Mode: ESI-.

add_spectrum(Title="F1", Pepmass=259.0823, Ce=30, mz_array=[87.0087,59.0139,165.9031,127.0396,84.0766], intensity_array=[1.000,0.487,0.230,0.228,0.217], label=["C3H3O3-","C2H3O2-","","C6H7O3-",""])
Ion formula probably C11H15O7-. The spectrum may be mixed. RT = 28.7 min.
Possible structures for C11H16O7 [M-H]- (probability): 18% methyl 4,6-diacetyloxyoxane-2-carboxylate, COC(=O)C1CC(OC(C)=O)CC(OC(C)=O)O1; 8% CC(=O)OC1C(C)OC(O)(C(C)=O)C1(O)C(C)=O; 74% something else

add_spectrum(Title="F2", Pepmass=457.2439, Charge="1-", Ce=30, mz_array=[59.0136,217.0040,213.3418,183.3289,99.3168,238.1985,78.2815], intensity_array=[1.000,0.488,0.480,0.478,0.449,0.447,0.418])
Ion formula probably C23H37O9-. Much of the strong signal is not assigned to this ion. The spectrum may be mixed. RT = 28.7 min

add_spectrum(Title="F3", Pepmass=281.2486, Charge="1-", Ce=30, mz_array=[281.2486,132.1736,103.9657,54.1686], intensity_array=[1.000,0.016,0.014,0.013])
Ion formula probably C18H33O2-. Another ion of the same compound would help confirm this. RT = 28.9 min

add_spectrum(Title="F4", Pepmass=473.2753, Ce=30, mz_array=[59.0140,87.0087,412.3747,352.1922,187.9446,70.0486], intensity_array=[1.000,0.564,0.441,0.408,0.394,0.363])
Ion formula probably C24H41O9-. A better scan would help confirm this. The spectrum may be mixed. RT = 29.0 min

add_spectrum(Title="F5", Pepmass=489.2701, Charge="1-", Ce=30, mz_array=[59.0139,87.0090,57.2404,155.2028,57.5864], intensity_array=[1.000,0.726,0.591,0.565,0.513], label=["C2H3O2-","C3H3O3-","","",""])
Ion formula probably C24H41O10-. A better scan would help confirm this. The spectrum may be mixed. RT = 29.2 min

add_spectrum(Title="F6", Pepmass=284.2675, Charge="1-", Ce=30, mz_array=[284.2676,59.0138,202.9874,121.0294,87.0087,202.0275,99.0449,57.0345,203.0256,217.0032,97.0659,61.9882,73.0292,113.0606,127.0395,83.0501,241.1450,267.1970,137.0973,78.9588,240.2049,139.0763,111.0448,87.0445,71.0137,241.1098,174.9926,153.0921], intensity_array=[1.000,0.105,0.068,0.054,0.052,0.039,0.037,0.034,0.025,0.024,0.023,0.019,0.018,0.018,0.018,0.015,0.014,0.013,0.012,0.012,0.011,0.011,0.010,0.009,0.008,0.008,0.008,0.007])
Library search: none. No formula scored well. RT = 29.2 min

add_spectrum(Title="F7", Pepmass=343.2124, Ce=30, mz_array=[59.0139,168.0860,184.8579], intensity_array=[1.000,0.268,0.266], label=["C2H3O2-","",""])
Ion formula probably C18H31O6-. The spectrum may be mixed. RT = 29.2 min

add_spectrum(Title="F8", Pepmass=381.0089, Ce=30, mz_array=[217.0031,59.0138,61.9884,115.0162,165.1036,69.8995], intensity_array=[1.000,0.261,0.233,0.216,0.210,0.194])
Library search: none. No formula scored well. The spectrum may be mixed. RT = 29.2 min

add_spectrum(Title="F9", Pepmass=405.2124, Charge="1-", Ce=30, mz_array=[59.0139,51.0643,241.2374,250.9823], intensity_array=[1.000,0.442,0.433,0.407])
Ion formula probably C19H33O9-. Much of the strong signal is not assigned to this ion. The spectrum may be mixed. RT = 29.3 min

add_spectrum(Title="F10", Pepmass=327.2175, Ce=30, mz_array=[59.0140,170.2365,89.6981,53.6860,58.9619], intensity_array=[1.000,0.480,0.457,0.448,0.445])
Ion formula probably C18H31O5-. A better scan would help confirm this. Much of the strong signal is not assigned to this ion. The spectrum may be mixed. RT = 29.5 min

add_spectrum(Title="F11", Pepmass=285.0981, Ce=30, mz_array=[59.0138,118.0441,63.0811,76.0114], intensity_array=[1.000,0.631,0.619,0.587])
Composition C13H17O7-; not identified further. A better scan would help confirm this. The spectrum may be mixed. RT = 29.5 min

add_spectrum(Title="F12", Pepmass=259.1550, Ce=30, mz_array=[87.0091,259.1562,59.0140,57.0346,161.0695], intensity_array=[1.000,0.774,0.771,0.260,0.255], label=["C3H3O3-","C13H23O5- (precursor)","C2H3O2-","C3H5O-",""])
Ion C13H23O5-, likely [M-H]- of C13H24O5; structure open. The spectrum may be mixed. RT = 29.7 min

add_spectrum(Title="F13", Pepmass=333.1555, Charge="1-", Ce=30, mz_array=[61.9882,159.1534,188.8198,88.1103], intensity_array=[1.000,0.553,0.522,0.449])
Composition C15H25O8-; not identified further. A better scan would help confirm this. Much of the strong signal is not assigned to this ion. RT = 30.0 min

add_spectrum(Title="F14", Pepmass=271.1187, Charge="1-", Ce=30, mz_array=[271.1197,87.0086,59.0139,183.1027,229.9301,57.0345,97.0658,227.1297,211.9192,73.0294,99.0448,213.1501,173.0455,111.0450,253.1099,139.0769,129.0556,253.1800,113.0605,155.0715,225.1866,211.1356,113.0248,151.0769,87.0454,101.0247,71.0140,127.0405], intensity_array=[1.000,0.443,0.351,0.269,0.206,0.200,0.195,0.175,0.152,0.150,0.144,0.140,0.120,0.115,0.099,0.097,0.092,0.092,0.089,0.085,0.072,0.060,0.060,0.059,0.059,0.058,0.057,0.055], label=["C13H19O6- (precursor)","C3H3O3-","C2H3O2-","C10H15O3-","","C3H5O-","C6H9O-","C12H19O4-","","C3H5O2-","C5H7O2-","","C7H9O5-","C6H7O2-","","C8H11O2-","C6H9O3-","","C6H9O2-","C8H11O3-","","","C5H5O3-","C9H11O2-","C4H7O2-","C4H5O3-","C3H3O2-","C6H7O3-"])
Ion C13H19O6-, likely [M-H]- of C13H20O6; structure open. RT = 30.0 min

add_spectrum(Title="F15", Pepmass=301.1656, Ce=30, mz_array=[59.0140,301.1659,202.4872,152.4843,96.1023], intensity_array=[1.000,0.383,0.284,0.257,0.234], label=["C2H3O2-","C15H25O6- (precursor)","","",""])
Composition C15H25O6-; not identified further. A better scan would help confirm this. The spectrum may be mixed. RT = 30.0 min

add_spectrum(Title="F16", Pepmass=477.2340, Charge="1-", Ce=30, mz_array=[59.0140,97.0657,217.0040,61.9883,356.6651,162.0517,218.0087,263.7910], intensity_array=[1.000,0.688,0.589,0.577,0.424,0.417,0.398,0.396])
Ion formula probably C22H37O11-. A better scan would help confirm this. Much of the strong signal is not assigned to this ion. The spectrum may be mixed. RT = 30.0 min

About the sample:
Source: Caenorhabditis elegans
Acquired on: Thermo Orbitrap ID-X Tribrid
Study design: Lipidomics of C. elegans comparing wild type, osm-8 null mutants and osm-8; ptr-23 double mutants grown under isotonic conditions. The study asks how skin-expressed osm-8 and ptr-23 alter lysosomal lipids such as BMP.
Material: whole worms (day 1 adults)
Time: day 1 adult
Method: negative mode lipidomics, C18
Genotype: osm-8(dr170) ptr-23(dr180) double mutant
Medium: NGM plates with OP50, 51 mM NaCl
Study: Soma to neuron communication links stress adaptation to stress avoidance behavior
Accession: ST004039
